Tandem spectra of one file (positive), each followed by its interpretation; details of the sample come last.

{"id": 1, "precursor": 158.1173, "mz": [112.1117,112.0874,56.0494,158.1189,52.9373], "height": [100.0,31.4,31.3,31.1,18.1], "label": ["C7H14N+ (loss of CH2O2)","","C3H6N+","C8H16NO2+ (precursor)",""]}
Annotation: C8H16NO2+; most likely C8H15NO2 as [M+H]+. No structure assigned. Likely class: Carboxylic acids and derivatives. Estimated probability 0.86. Eluted at 1053 s. Energy setting: 50.

{"id": 2, "precursor": 175.1186, "mz": [70.0652,84.0807,112.0755,72.0807,60.0557,116.0718,56.0761], "height": [100.0,89.9,81.5,24.9,20.8,18.3,16.8], "label": ["C4H8N+","C5H10N+ (loss of CH5N3O2)","","C4H10N+","","",""]}
Annotation: [M+H]+ of C6H14N4O2, probably Arginine, NC(N)=NCCCC(N)C(=O)O. Likely class: Carboxylic acids and derivatives. Estimated probability 0.75. The spectrum may be mixed. Eluted at 1053 s. Energy setting: 50.
Structure candidates for C6H14N4O2 [M+H]+, most likely first: Arginine, NC(N)=NCCCC(N)C(=O)O (0.75) | other (0.25)

{"id": 3, "charge_state": "1+", "precursor": 376.2551, "mz": [84.0806,129.1022,56.0494,262.9395,368.7010,199.0850,166.9040], "height": [100.0,46.7,8.7,8.5,8.2,7.4,7.4], "label": ["C5H10N+","C6H13N2O+","C3H6N+","","","",""]}
Annotation: Tentative composition C16H34N5O5+. Estimated probability 0.59. Eluted at 1054 s. Energy setting: 50.
Structure candidates for C16H33N5O5 [M+H]+, most likely first: Lys-Lys-Thr, CC(O)C(NC(=O)C(CCCCN)NC(=O)C(N)CCCCN)C(=O)O (0.11) | threonyllysyllysine, CC(O)C(N)C(=O)NC(CCCCN)C(=O)NC(CCCCN)C(=O)O (0.05) | lysylthreonyllysine, CC(O)C(NC(=O)C(N)CCCCN)C(=O)NC(CCCCN)C(=O)O (0.04) | other (0.80)

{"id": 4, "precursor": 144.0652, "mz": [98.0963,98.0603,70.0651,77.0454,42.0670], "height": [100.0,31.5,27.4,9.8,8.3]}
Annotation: C6H10NO3+; most likely C6H9NO3 as [M+H]+. No structure assigned. Some main peaks are unassigned, so the spectrum may be mixed. The spectrum may be mixed. Eluted at 1054 s. Energy setting: 50.

{"id": 5, "charge_state": "1+", "precursor": 104.0704, "mz": [56.0493,61.0105,58.0650,104.0706,57.0334,87.1002,74.0596,54.9486], "height": [100.0,56.5,8.5,6.6,5.7,3.8,3.4,2.9], "label": ["C3H6N+ (loss of CH4O2)","","C3H8N+ (loss of CH2O2)","C4H10NO2+ (precursor)","C3H5O+ (loss of CH5NO)","","",""]}
Annotation: C4H10NO2+; most likely C4H9NO2 as [M+H]+. No structure assigned. Estimated probability 0.86. Eluted at 1055 s. Energy setting: 50.
Structure candidates for C4H9NO2 [M+H]+, most likely first: (3-aminooxetan-3-yl)methanol, NC1(CO)COC1 (0.11) | other (0.89)

{"id": 6, "precursor": 225.1230, "mz": [84.0442,58.0651,86.0963,225.1230,168.0689], "height": [100.0,75.2,70.0,51.3,49.0], "label": ["C4H6NO+","C3H8N+","C5H12N+","C11H17N2O3+ (precursor)",""]}
Annotation: Composition C11H17N2O3+; not identified further. A better scan would help confirm this. Estimated probability 0.91. Eluted at 1055 s. Energy setting: 50.

{"id": 7, "charge_state": "1+", "precursor": 270.1808, "mz": [86.0964,225.1601,84.0806,112.0757], "height": [100.0,94.5,66.5,64.9], "label": ["C5H12N+","C12H21N2O2+ (loss of CH3NO)","C5H10N+","C6H10NO+"]}
Annotation: Tentative composition C13H24N3O3+. Estimated probability 0.57. Eluted at 1055 s. Energy setting: 50.

{"id": 8, "precursor": 195.1125, "mz": [70.0650,195.1132,98.0604,82.0644], "height": [100.0,45.8,37.1,20.9], "label": ["C4H8N+","C10H15N2O2+ (precursor)","C5H8NO+ (loss of C5H7NO)","C5H8N+"]}
Annotation: C10H15N2O2+; most likely C10H14N2O2 as [M+H]+. No structure assigned. Estimated probability 0.84. The spectrum may be mixed. Eluted at 1055 s. Energy setting: 50.
Structure candidates for C10H14N2O2 [M+H]+, most likely first: O=C1C2CCCN2C(=O)C2CCCN12 (0.37) | other (0.63)

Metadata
Organism or sample type: Escherichia coli
Acquired on: Thermo Orbitrap Exploris 240
Strain: clinical isolate
Time: 4 h
Material: culture supernatant
Treatment: untreated growth control
Project: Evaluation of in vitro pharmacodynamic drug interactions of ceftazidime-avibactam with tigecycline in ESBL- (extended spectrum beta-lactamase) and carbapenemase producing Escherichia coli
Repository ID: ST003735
